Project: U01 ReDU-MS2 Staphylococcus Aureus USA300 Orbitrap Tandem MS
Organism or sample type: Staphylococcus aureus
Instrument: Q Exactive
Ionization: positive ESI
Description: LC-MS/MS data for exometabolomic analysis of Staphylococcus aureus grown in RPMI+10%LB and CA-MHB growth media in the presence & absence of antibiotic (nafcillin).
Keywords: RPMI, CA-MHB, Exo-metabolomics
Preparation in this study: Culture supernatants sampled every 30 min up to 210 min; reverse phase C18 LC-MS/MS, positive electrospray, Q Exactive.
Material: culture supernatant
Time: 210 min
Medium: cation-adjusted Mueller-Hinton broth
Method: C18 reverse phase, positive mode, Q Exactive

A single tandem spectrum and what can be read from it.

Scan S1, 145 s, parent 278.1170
HIGH [>50%]:
86.0965 [C5H12N+], 150.0586 [C5H12NO2S+], 167.0817 [C8H11N2O2+], 213.0875 [C9H13N2O4+], 261.0905 [C10H17N2O4S+]
MID [10-50%]:
56.0500 [C3H6N+], 84.0445 [C4H6NO+], 104.0530 [C4H10NS+], 133.0321 [C5H9O2S+], 215.0853 [C9H15N2O2S+]
ID: [M+NH4]+ of C10H16N2O4S; probably PyroGlu-Met, CSCCC(NC(=O)C1CCC(=O)N1)C(=O)O or a near isomer. Estimated probability 0.76.
Structure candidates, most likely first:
- PyroGlu-Met, CSCCC(NC(=O)C1CCC(=O)N1)C(=O)O as [M+NH4]+: 0.76
- Gln-Met, CSCCC(NC(=O)C(N)CCC(N)=O)C(=O)O as [M+H]+: 0.07
- something else: 0.17
